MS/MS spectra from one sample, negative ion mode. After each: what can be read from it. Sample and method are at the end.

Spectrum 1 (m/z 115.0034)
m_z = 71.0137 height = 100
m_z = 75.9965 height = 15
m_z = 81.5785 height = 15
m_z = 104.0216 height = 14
Ion C4H3O4-, likely [M-H]- of C4H4O4; structure open.
Candidates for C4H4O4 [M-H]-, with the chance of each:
  0.48 Fumaric acid, O=C(O)C=CC(=O)O
  0.05 2-methyl-3-oxooxirane-2-carboxylic acid, CC1(C(=O)O)OC1=O
  0.05 3-hydroxy-4-oxobut-2-enoic acid, O=CC(O)=CC(=O)O
  0.42 other
Assigned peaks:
  71.0137: C3H3O2- (loss of CO2)

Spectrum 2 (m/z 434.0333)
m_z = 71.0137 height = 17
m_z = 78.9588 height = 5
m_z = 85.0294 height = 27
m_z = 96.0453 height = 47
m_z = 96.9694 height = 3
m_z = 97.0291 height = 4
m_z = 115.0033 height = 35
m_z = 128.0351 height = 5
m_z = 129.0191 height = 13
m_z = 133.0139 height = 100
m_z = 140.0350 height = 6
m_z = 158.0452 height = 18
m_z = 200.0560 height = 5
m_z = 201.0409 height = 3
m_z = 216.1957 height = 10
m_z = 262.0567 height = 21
Formula candidates: C11H17NO15P- (91% of fragment height). If right, neutral C11H18NO15P, [M-H]-. Assuming C11H17NO15P-: assigned ions: 262.0567 C9H12NO8-, 200.0560 C8H10NO5-, 158.0452 C6H8NO4-, 140.0350 C6H6NO3-, 133.0139 C4H5O5-, 129.0191 C5H5O4-, 128.0351 C5H6NO3-, 115.0033 C4H3O4-, 96.0453 C5H6NO-, 85.0294 C4H5O2-, 78.9588 O3P-, 71.0137 C3H3O2-.

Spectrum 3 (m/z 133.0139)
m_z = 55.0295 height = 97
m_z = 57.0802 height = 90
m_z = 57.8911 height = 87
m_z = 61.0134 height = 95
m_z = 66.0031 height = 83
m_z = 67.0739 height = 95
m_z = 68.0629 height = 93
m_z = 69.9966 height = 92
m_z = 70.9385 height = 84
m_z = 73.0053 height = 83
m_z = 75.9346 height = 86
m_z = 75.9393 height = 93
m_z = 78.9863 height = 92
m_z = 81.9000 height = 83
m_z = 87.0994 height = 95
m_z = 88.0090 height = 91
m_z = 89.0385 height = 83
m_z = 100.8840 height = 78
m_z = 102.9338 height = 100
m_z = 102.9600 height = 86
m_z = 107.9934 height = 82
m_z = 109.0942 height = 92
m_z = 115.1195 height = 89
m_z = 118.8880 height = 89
Tentative composition C4H5O5-. Some main peaks are unassigned, so the spectrum may be mixed.

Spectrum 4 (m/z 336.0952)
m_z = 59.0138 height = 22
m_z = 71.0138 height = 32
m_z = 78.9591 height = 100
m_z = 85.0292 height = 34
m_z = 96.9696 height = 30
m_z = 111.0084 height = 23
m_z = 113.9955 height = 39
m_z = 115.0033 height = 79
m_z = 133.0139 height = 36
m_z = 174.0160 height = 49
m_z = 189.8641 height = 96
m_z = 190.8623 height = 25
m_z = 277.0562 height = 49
Fragments with one fitting formula: 115.0033 C4H3O4-, 111.0084 C5H3O3-, 85.0292 C4H5O2-, 71.0138 C3H3O2-, 59.0138 C2H3O2-.

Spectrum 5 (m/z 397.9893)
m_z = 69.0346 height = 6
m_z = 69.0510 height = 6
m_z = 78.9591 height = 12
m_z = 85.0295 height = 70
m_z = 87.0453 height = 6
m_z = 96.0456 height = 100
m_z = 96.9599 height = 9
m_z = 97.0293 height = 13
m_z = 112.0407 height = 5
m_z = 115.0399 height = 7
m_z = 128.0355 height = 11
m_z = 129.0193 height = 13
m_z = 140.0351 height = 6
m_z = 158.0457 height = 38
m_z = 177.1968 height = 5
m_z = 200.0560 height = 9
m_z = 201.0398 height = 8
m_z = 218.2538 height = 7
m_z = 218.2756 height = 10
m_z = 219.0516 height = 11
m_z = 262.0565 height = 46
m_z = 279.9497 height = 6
Fragments with one fitting formula: 158.0457 C6H8NO4-, 140.0351 C6H6NO3-, 129.0193 C5H5O4-, 128.0355 C5H6NO3-, 115.0399 C5H7O3-, 97.0293 C5H5O2-, 96.0456 C5H6NO-, 87.0453 C4H7O2-, 85.0295 C4H5O2-, 69.0346 C4H5O-.

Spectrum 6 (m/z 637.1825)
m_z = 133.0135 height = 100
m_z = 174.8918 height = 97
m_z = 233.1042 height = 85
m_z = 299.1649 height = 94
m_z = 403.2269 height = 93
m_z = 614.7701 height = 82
Tentative composition C22H37O21-. This ion alone may not settle the call.

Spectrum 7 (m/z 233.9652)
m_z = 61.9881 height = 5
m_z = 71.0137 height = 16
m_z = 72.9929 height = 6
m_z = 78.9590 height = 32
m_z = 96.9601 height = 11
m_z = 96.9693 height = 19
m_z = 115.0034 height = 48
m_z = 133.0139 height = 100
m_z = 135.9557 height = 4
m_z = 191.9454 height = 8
No confident match or formula.

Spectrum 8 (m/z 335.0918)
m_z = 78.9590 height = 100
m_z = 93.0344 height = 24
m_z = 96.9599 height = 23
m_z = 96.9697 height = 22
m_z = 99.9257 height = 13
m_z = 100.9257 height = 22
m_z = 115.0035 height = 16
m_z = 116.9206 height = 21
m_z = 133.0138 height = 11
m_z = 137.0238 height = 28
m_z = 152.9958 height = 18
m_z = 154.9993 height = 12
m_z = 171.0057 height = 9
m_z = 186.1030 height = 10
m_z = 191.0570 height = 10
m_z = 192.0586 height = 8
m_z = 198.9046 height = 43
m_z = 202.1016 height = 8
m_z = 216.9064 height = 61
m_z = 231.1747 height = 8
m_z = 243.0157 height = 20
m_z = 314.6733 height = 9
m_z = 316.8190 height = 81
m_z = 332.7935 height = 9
Fragments with one fitting formula: 137.0238 C7H5O3-, 115.0035 C4H3O4-, 93.0344 C6H5O-.
